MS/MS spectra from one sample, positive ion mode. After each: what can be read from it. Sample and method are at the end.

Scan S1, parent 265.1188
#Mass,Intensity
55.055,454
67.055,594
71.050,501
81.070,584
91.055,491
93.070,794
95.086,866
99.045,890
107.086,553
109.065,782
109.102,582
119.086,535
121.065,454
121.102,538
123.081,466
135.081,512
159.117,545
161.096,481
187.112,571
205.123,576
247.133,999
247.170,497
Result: The ion is C13H17N2O4+. Likely class: Carboxylic acids and derivatives. A better scan would help confirm this. It comes off at 7.6 min.
Fragment ions: 161.096 C11H13O+ loss of C2H4N2O3 | 159.117 C12H15+ loss of CH2N2O4 | 135.081 C9H11O+ loss of C4H6N2O3 | 123.081 C8H11O+ loss of C5H6N2O3 | 121.102 C9H13+ loss of C4H4N2O4 | 121.065 C8H9O+ loss of C5H8N2O3 | 119.086 C9H11+ loss of C4H6N2O4 | 109.102 C8H13+ loss of C5H4N2O4 | 109.065 C7H9O+ loss of C6H8N2O3 | 107.086 C8H11+ loss of C5H6N2O4 | 99.045 C5H7O2+ loss of C8H10N2O2 | 95.086 C7H11+ loss of C6H6N2O4 | 93.070 C7H9+ loss of C6H8N2O4 | 91.055 C7H7+ loss of C6H10N2O4 | 81.070 C6H9+ loss of C7H8N2O4 | 71.050 C4H7O+ loss of C9H10N2O3 | 67.055 C5H7+ loss of C8H10N2O4 | 55.055 C4H7+

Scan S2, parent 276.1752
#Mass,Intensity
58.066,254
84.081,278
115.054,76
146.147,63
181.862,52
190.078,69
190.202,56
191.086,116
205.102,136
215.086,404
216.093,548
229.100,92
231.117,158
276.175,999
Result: Likely cyclobenzaprine, CN(C)CCC=C1c2ccccc2C=Cc2ccccc21 or a close isomer (C20H21N, [M+H]+). Likely class: Dibenzocycloheptenes. It comes off at 7.7 min.
Fragment ions: 276.175 C20H22N+ (precursor) | 231.117 C18H15+ loss of C2H7N | 216.093 C17H12+• | 205.102 C16H13+ loss of C4H9N | 191.086 C15H11+ loss of C5H11N | 190.078 C15H10+• | 115.054 C9H7+ loss of C11H15N | 84.081 C5H10N+ loss of C15H12 | 58.066 C3H8N+
Chance of each structure for C20H21N [M+H]+: cyclobenzaprine, CN(C)CCC=C1c2ccccc2C=Cc2ccccc21 0.38 | other 0.62

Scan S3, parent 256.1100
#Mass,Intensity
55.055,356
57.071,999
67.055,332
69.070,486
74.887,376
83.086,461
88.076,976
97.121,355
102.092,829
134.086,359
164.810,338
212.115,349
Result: Best ion formula, uncertain: C13H19ClNO2+. A better scan would help confirm this. It comes off at 7.7 min.
Fragment ions: 102.092 C5H12NO+ loss of C8H7ClO | 88.076 C4H10NO+ loss of C9H9ClO | 83.086 C6H11+ loss of C7H8ClNO2 | 69.070 C5H9+ loss of C8H10ClNO2 | 67.055 C5H7+ loss of C8H12ClNO2 | 57.071 C4H9+ loss of C9H10ClNO2 | 55.055 C4H7+

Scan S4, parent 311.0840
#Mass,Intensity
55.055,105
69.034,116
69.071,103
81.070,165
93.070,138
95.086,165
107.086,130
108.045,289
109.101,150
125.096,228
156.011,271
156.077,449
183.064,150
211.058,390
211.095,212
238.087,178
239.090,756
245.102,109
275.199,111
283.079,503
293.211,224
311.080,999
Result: Fragments with one fitting formula: 109.101 C8H13+, 107.086 C8H11+, 95.086 C7H11+, 93.070 C7H9+, 81.070 C6H9+, 69.071 C5H9+, 69.034 C4H5O+, 55.055 C4H7+. It comes off at 8.3 min.

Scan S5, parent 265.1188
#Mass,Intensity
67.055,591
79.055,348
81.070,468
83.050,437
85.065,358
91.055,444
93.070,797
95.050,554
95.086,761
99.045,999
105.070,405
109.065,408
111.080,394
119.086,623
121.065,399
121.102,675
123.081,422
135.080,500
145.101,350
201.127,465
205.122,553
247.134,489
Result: Likely Phenylacetylglutamine, NC(=O)CCC(NC(=O)Cc1ccccc1)C(=O)O (C13H16N2O4, [M+H]+). Likely class: Carboxylic acids and derivatives. A better scan would help confirm this. It comes off at 8.5 min.
Fragment ions: 145.101 C11H13+ loss of C2H4N2O4 | 135.080 C9H11O+ loss of C4H6N2O3 | 123.081 C8H11O+ loss of C5H6N2O3 | 121.102 C9H13+ loss of C4H4N2O4 | 121.065 C8H9O+ from *C(=O)Cc1ccccc1 | 119.086 C9H11+ loss of C4H6N2O4 | 111.080 C7H11O+ loss of C6H6N2O3 | 109.065 C7H9O+ loss of C6H8N2O3 | 105.070 C8H9+ loss of C5H8N2O4 | 99.045 C5H7O2+ loss of C8H10N2O2 | 95.086 C7H11+ loss of C6H6N2O4 | 95.050 C6H7O+ loss of C7H10N2O3 | 93.070 C7H9+ from *Cc1ccccc1 | 91.055 C7H7+ benzyl/tropylium | 85.065 C5H9O+ loss of C8H8N2O3 | 83.050 C5H7O+ loss of C8H10N2O3 | 81.070 C6H9+ loss of C7H8N2O4 | 79.055 C6H7+ from *c1ccccc1 | 67.055 C5H7+ loss of C8H10N2O4
Chance of each structure for C13H16N2O4 [M+H]+: Phenylacetylglutamine, NC(=O)CCC(NC(=O)Cc1ccccc1)C(=O)O 0.75 | other 0.25

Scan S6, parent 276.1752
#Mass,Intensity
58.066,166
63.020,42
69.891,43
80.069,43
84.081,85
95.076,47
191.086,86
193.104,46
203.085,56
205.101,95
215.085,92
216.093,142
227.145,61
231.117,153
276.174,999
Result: Likely cyclobenzaprine, CN(C)CCC=C1c2ccccc2C=Cc2ccccc21 or a close isomer (C20H21N, [M+H]+). Likely class: Dibenzocycloheptenes. It comes off at 8.6 min.
Fragment ions: 276.174 C20H22N+ (precursor) | 231.117 C18H15+ loss of C2H7N | 216.093 C17H12+• | 205.101 C16H13+ loss of C4H9N | 203.085 C16H11+ loss of C4H11N | 191.086 C15H11+ loss of C5H11N | 84.081 C5H10N+ loss of C15H12 | 58.066 C3H8N+
Chance of each structure for C20H21N [M+H]+: cyclobenzaprine, CN(C)CCC=C1c2ccccc2C=Cc2ccccc21 0.36 | other 0.64

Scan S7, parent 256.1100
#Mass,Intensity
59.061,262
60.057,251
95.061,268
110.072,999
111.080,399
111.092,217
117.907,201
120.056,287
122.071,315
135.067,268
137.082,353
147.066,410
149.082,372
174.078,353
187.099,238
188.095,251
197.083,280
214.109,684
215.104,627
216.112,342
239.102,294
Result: Fragments with one fitting formula: 111.092 C6H11N2+, 95.061 C5H7N2+, 59.061 C2H7N2+. Tentative formulas, best first: C14H14N3O2+, score 0.17. It comes off at 9.3 min.

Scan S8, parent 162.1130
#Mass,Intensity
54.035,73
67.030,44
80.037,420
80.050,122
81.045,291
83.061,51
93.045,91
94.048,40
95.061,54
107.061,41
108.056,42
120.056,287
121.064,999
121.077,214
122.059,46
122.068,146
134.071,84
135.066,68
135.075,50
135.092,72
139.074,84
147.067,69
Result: The ion is C7H16NO3+. A better scan would help confirm this. Much of the strong signal is not assigned to this ion. It comes off at 9.7 min.

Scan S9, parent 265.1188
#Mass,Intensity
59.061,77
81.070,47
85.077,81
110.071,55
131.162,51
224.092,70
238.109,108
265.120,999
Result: Best ion formula, uncertain: C13H17N2O4+. A better scan would help confirm this. It comes off at 11.0 min.
Fragment ions: 265.120 C13H17N2O4+ (precursor) | 224.092 C11H14NO4+ loss of C2H3N | 85.077 C4H9N2+ loss of C9H8O4 | 81.070 C6H9+ loss of C7H8N2O4 | 59.061 C2H7N2+

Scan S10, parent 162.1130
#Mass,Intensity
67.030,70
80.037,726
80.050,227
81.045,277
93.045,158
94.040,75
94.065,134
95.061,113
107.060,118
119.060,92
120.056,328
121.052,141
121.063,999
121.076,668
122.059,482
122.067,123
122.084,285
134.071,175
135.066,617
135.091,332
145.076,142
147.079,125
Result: The ion is C7H16NO3+. A better scan would help confirm this. Much of the strong signal is not assigned to this ion. It comes off at 11.2 min.

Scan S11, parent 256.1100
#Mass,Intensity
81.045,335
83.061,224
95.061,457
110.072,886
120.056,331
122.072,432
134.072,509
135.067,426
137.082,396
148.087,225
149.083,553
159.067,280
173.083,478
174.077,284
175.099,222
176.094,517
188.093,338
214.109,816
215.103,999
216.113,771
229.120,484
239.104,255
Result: Reads as magnesium adduct ion (MgC18H16+). It comes off at 11.2 min.

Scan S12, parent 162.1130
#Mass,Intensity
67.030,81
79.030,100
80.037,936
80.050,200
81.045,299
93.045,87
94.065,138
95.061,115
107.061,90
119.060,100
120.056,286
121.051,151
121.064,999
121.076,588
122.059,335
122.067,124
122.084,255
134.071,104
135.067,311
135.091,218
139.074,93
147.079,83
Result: Best ion formula, uncertain: C7H16NO3+. This spectrum alone may not be enough to confirm it. Much of the strong signal is not assigned to this ion. It comes off at 11.6 min.

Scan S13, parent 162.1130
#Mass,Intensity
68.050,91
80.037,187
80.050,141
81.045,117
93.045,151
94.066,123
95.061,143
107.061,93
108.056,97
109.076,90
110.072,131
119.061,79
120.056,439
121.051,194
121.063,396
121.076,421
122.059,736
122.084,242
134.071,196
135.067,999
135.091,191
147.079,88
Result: The ion is C7H16NO3+. A better scan would help confirm this. It comes off at 12.0 min.

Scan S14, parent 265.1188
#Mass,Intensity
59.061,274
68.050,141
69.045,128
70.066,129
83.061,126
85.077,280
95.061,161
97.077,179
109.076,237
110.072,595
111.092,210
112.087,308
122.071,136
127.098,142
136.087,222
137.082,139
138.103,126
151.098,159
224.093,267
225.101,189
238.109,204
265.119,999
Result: Best ion formula, uncertain: C13H17N2O4+. A better scan would help confirm this. It comes off at 12.1 min.
Fragment ions: 265.119 C13H17N2O4+ (precursor) | 238.109 C12H16NO4+ loss of HCN | 225.101 C11H15NO4+• | 224.093 C11H14NO4+ loss of C2H3N | 137.082 C5H13O4+ loss of C8H4N2 | 111.092 C6H11N2+ loss of C7H6O4 | 109.076 C6H9N2+ loss of C7H8O4 | 97.077 C5H9N2+ loss of C8H8O4 | 95.061 C5H7N2+ loss of C8H10O4 | 85.077 C4H9N2+ loss of C9H8O4 | 83.061 C4H7N2+ loss of C9H10O4 | 70.066 C4H8N+ loss of C9H9NO4 | 69.045 C3H5N2+ loss of C10H12O4 | 68.050 C4H6N+ loss of C9H11NO4 | 59.061 C2H7N2+

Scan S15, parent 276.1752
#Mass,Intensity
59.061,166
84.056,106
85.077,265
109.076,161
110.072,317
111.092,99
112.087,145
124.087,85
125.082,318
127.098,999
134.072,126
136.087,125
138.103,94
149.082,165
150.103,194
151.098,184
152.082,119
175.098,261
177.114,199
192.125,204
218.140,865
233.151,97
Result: Fragments with one fitting formula: 111.092 C6H11N2+, 85.077 C4H9N2+, 59.061 C2H7N2+. It comes off at 12.1 min.

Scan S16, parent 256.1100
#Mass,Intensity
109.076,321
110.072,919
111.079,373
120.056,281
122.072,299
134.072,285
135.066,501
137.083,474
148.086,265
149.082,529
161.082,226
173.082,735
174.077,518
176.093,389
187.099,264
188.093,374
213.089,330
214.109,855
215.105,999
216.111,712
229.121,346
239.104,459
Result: Reads as magnesium adduct ion (MgC18H16+). It comes off at 12.1 min.

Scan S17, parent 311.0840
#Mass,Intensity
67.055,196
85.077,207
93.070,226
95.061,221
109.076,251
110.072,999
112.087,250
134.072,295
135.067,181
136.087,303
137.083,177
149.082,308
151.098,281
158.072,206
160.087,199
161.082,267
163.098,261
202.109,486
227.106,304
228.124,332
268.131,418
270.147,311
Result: Fragments with one fitting formula: 109.076 C6H9N2+, 95.061 C5H7N2+, 93.070 C7H9+, 85.077 C4H9N2+, 67.055 C5H7+. It comes off at 12.1 min.

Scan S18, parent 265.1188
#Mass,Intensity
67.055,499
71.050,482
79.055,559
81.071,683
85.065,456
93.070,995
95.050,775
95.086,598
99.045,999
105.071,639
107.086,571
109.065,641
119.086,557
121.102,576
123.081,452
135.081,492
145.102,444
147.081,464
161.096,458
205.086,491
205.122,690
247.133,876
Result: The ion is C13H17N2O4+. A better scan would help confirm this. It comes off at 12.5 min.
Fragment ions: 205.086 C12H13O3+ loss of CH4N2O | 161.096 C11H13O+ loss of C2H4N2O3 | 147.081 C10H11O+ loss of C3H6N2O3 | 145.102 C11H13+ loss of C2H4N2O4 | 135.081 C9H11O+ loss of C4H6N2O3 | 123.081 C8H11O+ loss of C5H6N2O3 | 121.102 C9H13+ loss of C4H4N2O4 | 119.086 C9H11+ loss of C4H6N2O4 | 109.065 C7H9O+ loss of C6H8N2O3 | 107.086 C8H11+ loss of C5H6N2O4 | 105.071 C8H9+ loss of C5H8N2O4 | 99.045 C5H7O2+ loss of C8H10N2O2 | 95.086 C7H11+ loss of C6H6N2O4 | 95.050 C6H7O+ loss of C7H10N2O3 | 93.070 C7H9+ loss of C6H8N2O4 | 85.065 C5H9O+ loss of C8H8N2O3 | 81.071 C6H9+ loss of C7H8N2O4 | 79.055 C6H7+ loss of C7H10N2O4 | 71.050 C4H7O+ loss of C9H10N2O3 | 67.055 C5H7+ loss of C8H10N2O4

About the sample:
MS platform: Q Exactive Plus
Run type: standard
Material: mix of six standards
Study: Swabbing Project Massive Documents data
MassIVE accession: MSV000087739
